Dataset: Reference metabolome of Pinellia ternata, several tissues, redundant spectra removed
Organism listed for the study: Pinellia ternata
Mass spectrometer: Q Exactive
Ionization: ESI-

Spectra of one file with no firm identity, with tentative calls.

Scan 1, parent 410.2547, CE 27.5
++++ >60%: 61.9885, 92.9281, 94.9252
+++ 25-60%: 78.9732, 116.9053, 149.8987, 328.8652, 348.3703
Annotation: Tentative composition C22H36NO6-. Some main peaks are unassigned, so the spectrum may be mixed.

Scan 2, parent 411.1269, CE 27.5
++++ >60%: 118.0511 [C4H8NO3- (piece *NC(C(=O)O)C(C)O)]
+++ 25-60%: 100.0041 [C3H2NO3-], 144.0304 [C5H6NO4- (piece *C(=O)NC(C(=O)O)C(C)O)]
++ 5-25%: 72.0092 [C2H2NO2-], 74.0247 [C2H4NO2- glycinate]
+ <5%: 59.0139, 80.0960, 109.0846, 114.1093, 121.1046, 160.0263
Annotation: Likely N6-Threonylcarbamoyladenosine, CC(O)C(NC(=O)Nc1ncnc2c1ncn2C1OC(CO)C(O)C1O)C(=O)O (C15H20N6O8, [M-H]-). Class: Purine nucleosides.
Chance of each structure for C15H20N6O8 [M-H]-: N6-Threonylcarbamoyladenosine, CC(O)C(NC(=O)Nc1ncnc2c1ncn2C1OC(CO)C(O)C1O)C(=O)O, p=86%; other, p=14%

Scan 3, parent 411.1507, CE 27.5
++++ >60%: 83.0139 [C4H3O2-], 159.0299 [C6H7O5-]
+++ 25-60%: 269.0990
++ 5-25%: 57.0344 [C3H5O-], 59.0137 [C2H3O2-], 61.9883, 71.0138 [C3H3O2-], 78.9590, 85.0296 [C4H5O2-], 87.0450 [C4H7O2-], 93.0456, 112.9880 [C4HO4-], 117.0045, 127.0036 [C5H3O4-], 168.0153, 174.0258, 187.1092, 227.0876, 287.0126, 351.1529
+ <5%: 72.9928 [C2HO3-], 74.0247, 96.9694, 99.0089 [C4H3O3-], 168.9987, 230.9824, 270.1004, 351.0558
Annotation: Tentative composition C16H27O12-.

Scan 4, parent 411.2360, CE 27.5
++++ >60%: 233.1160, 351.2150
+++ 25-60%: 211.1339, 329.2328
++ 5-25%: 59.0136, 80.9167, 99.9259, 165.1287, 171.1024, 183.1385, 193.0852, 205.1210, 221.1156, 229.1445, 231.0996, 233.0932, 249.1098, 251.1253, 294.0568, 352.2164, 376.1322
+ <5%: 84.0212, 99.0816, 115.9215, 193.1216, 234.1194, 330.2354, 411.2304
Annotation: Losses from the precursor: C2H4O2 to 351.2150. Fragments with one fitting formula: 165.1287 C11H17O-, 59.0136 C2H3O2-. No confident formula. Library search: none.

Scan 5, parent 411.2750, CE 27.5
++++ >60%: 59.0138 [C2H3O2-]
+ <5%: 61.9885, 82.0276, 164.1754, 171.1031, 312.1392, 334.2373, 340.8848, 377.7635, 400.6812
Annotation: Likely formula C23H40O6 ([M-H]-, ion C23H39O6-).

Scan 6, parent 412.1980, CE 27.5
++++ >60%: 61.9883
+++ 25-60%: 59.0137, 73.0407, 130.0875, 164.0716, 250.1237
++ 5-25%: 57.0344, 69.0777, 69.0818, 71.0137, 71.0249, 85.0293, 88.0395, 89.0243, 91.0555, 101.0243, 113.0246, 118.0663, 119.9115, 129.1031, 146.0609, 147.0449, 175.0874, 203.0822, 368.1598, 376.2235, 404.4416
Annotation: Fragments with one fitting formula: 146.0609 C9H8NO-, 130.0875 C6H12NO2-, 129.1031 C6H13N2O-, 118.0663 C8H8N-, 113.0246 C5H5O3-, 101.0243 C4H5O3-, 91.0555 C7H7-, 89.0243 C3H5O3-, 85.0293 C4H5O2-, 73.0407 C2H5N2O-, 71.0249 C2H3N2O-, 71.0137 C3H3O2-, 59.0137 C2H3O2-, 57.0344 C3H5O-. Possible markers: 89.0243 (lactate). No confident formula. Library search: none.

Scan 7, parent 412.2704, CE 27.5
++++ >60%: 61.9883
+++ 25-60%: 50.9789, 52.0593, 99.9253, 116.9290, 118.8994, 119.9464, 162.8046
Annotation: Tentative composition C22H38NO6-. Some main peaks are unassigned, so the spectrum may be mixed.

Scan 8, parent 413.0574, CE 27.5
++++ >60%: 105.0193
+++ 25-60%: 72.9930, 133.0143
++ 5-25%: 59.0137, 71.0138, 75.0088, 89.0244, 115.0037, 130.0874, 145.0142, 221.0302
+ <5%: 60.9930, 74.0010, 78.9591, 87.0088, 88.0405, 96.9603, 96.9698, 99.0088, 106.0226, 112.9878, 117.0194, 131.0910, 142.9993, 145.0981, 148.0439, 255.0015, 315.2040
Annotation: Fragments with one fitting formula: 130.0874 C6H12NO2-, 115.0037 C4H3O4-, 105.0193 C3H5O4-, 89.0244 C3H5O3-, 75.0088 C2H3O3-, 72.9930 C2HO3-, 71.0138 C3H3O2-, 59.0137 C2H3O2-. Possible markers: 89.0244 (lactate). No confident formula. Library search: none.

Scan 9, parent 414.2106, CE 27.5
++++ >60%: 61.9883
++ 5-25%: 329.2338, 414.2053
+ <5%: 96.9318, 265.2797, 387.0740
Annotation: Tentative formulas, best first: C24H32NO3S- 0.20. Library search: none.

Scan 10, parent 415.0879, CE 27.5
++++ >60%: 88.9880 [C2HO4-]
++ 5-25%: 60.9930 [CHO3-], 74.0246, 130.0874, 145.0295 [C9H5O2-], 325.0930 [C15H17O8- loss of C2H2O4]
+ <5%: 59.0137 [C2H3O2-], 71.0138, 73.0408, 87.0563, 88.0405, 89.0246, 96.0090, 101.0242, 116.0719, 117.0347, 127.0513, 128.0354, 129.1035, 143.1188, 163.0397, 166.0871, 179.0710, 185.1656, 200.1406, 309.1460, 371.2308, 397.2087
Annotation: Tentative composition C17H19O12-.

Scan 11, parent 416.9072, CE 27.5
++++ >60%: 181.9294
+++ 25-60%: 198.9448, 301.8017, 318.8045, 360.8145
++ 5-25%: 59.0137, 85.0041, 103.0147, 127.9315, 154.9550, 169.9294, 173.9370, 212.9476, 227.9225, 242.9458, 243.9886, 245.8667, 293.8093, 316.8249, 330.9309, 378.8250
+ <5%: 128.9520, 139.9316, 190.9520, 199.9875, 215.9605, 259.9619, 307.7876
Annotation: Reads as inorganic or metal-containing ion.

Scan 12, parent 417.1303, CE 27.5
++++ >60%: 417.1304 [precursor]
++ 5-25%: 59.0138 [C2H3O2-], 71.0138 [C3H3O2-], 121.0295 [C7H5O2-], 198.0433 [C11H6N2O2-•], 212.0591 [C12H8N2O2-•], 213.0664 [C12H9N2O2-], 227.0824 [C13H11N2O2- loss of C7H10O6], 239.0463 [C13H7N2O3- loss of C7H14O5], 255.0774 [C14H11N2O3- loss of C6H10O5], 267.0775 [C15H11N2O3- loss of C5H10O5], 281.0924, 287.1040 [C15H15N2O4- loss of C5H6O4], 309.0880 [C17H13N2O4- loss of C3H8O4], 341.1151 [C18H17N2O5- loss of C2H4O3], 373.1397 [C19H21N2O6- loss of CO2]
+ <5%: 89.0244 [C3H5O3-], 101.0243 [C4H5O3-], 184.0768 [C12H10NO-], 211.0514 [C12H7N2O2-], 211.0881 [C13H11N2O-], 212.0740, 226.0751 [C13H10N2O2-•], 239.0832 [C14H11N2O2- loss of C6H10O6], 252.0536 [C14H8N2O3-•], 253.0976 [C15H13N2O2- loss of C5H8O6], 254.0701 [C14H10N2O3-•], 385.1026
Annotation: Likely formula C20H22N2O8 ([M-H]-, ion C20H21N2O8-).

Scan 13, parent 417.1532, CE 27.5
++++ >60%: 59.0138 [C2H3O2-], 381.1766 [C16H29O10- loss of HCl], 417.1536 [precursor]
+++ 25-60%: 71.0138 [C3H3O2-], 101.0244 [C4H5O3-]
++ 5-25%: 61.9883, 73.0295 [C3H5O2-], 73.0405, 74.0247, 85.0296 [C4H5O2-], 89.0244 [C3H5O3-], 96.0092, 99.0087 [C4H3O3-], 109.0299 [C6H5O2-], 113.0245 [C5H5O3-], 113.0359, 119.0348 [C4H7O4-], 129.1034, 161.0448 [C6H9O5-], 167.0170, 169.0977, 249.1336, 323.1361 [C13H23O9- loss of C3H7ClO], 337.1512 [C14H25O9- loss of C2H5ClO], 357.1550, 369.1759 [C15H29O10- loss of CHCl], 382.1791, 399.1849
Annotation: Tentative composition C16H30ClO10-.

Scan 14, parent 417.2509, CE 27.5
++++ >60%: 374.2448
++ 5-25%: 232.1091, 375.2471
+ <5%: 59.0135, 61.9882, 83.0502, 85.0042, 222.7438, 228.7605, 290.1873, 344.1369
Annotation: Losses from the precursor: HNCO to 374.2448. Tentative formulas, best first: C22H33N4O4- 0.78. Top candidate: [M-H]- of C22H34N4O4. If C22H33N4O4-: peaks explained: 374.2448 C21H32N3O3-, 232.1091 C12H14N3O2-, 85.0042 C2HN2O2-. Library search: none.

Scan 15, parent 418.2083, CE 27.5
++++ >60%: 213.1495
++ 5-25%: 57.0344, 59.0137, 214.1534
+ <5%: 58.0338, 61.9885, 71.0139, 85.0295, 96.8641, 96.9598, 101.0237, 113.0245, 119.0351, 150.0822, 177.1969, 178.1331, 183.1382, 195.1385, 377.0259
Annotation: Fragments with one fitting formula: 59.0137 C2H3O2-, 57.0344 C3H5O-. No confident formula. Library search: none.

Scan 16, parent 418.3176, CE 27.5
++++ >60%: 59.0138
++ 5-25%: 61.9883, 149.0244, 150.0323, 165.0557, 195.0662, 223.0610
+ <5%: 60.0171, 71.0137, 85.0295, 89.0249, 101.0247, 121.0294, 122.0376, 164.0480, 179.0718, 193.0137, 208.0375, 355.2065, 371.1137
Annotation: Tentative formulas, best first: C22H44NO6- 0.85. If C22H44NO6-: main product ions: 195.0662 C10H11O4-, 165.0557 C9H9O3-, 149.0244 C8H5O3-, 59.0138 C2H3O2-. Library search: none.

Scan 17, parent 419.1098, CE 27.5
++++ >60%: 419.1094 [precursor]
++ 5-25%: 147.0328 [C8H5NO2-•], 148.0407 [C8H6NO2-], 175.0271 [C9H5NO3-•], 176.0352 [C9H6NO3-], 215.1189 [C13H15N2O-], 240.0902 [C14H12N2O2-•], 241.0976 [C14H13N2O2- loss of C5H6O7], 243.0778 [C13H11N2O3- loss of C6H8O6], 255.1154, 269.0571 [C14H9N2O4- loss of C5H10O5], 271.1090 [C15H15N2O3- loss of C4H4O6], 281.0935 [C16H13N2O3- loss of C3H6O6], 299.1042 [C16H15N2O4- loss of C3H4O5], 313.1200 [C17H17N2O4- loss of C2H2O5], 375.1186
+ <5%: 92.0506 [C6H6N-], 122.0612 [C7H8NO-], 199.0881 [C12H11N2O-], 225.0671 [C13H9N2O2- loss of C6H10O7], 227.0470 [C12H7N2O3- loss of C7H12O6], 227.0827 [C13H11N2O2- loss of C6H8O7], 253.0991 [C15H13N2O2- loss of C4H6O7], 266.0699 [C15H10N2O3-•], 284.0801 [C15H12N2O4-•], 325.0827 [C17H13N2O5- loss of C2H6O4], 331.1298 [C17H19N2O5- loss of C2O4], 343.0942 [C17H15N2O6- loss of C2H4O3]
Annotation: Likely formula C19H20N2O9 ([M-H]-, ion C19H19N2O9-).

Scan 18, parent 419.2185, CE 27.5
++++ >60%: 375.2285 [C21H31N2O4- loss of CO2]
+++ 25-60%: 257.1295 [C15H17N2O2- loss of C7H14O4], 265.1555 [C14H21N2O3- loss of C8H10O3], 357.2182 [C21H29N2O3- loss of CH2O3]
++ 5-25%: 132.0329 [C7H4N2O-•], 145.0406 [C8H5N2O-], 146.0484 [C8H6N2O-•], 185.0715 [C11H9N2O-], 229.1348 [C14H17N2O- loss of C8H14O5], 231.1499 [C14H19N2O- loss of C8H12O5], 275.1404 [C15H19N2O3- loss of C7H12O3], 304.1424 [C16H20N2O4-•], 331.2385 [C20H31N2O2- loss of C2O4], 339.2083 [C21H27N2O2- loss of CH4O4], 347.2336 [C20H31N2O3- loss of C2O3], 358.2206, 376.2315
+ <5%: 59.0137, 103.0150, 159.0561, 175.0510, 176.0591, 189.0664, 221.1654 [C13H21N2O- loss of C9H10O5], 232.1210, 247.1447, 291.1353, 419.2185 [precursor]
Annotation: Tentative composition C22H31N2O6-.

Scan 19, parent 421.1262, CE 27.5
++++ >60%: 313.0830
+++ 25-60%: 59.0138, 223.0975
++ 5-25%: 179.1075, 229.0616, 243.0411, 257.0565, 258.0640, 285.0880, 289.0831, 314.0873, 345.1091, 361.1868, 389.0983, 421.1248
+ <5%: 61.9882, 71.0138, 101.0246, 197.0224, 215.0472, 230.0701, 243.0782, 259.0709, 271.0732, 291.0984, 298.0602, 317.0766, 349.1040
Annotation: Fragments with one fitting formula: 59.0138 C2H3O2-. Tentative formulas, best first: C19H21N2O9- 0.17. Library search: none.
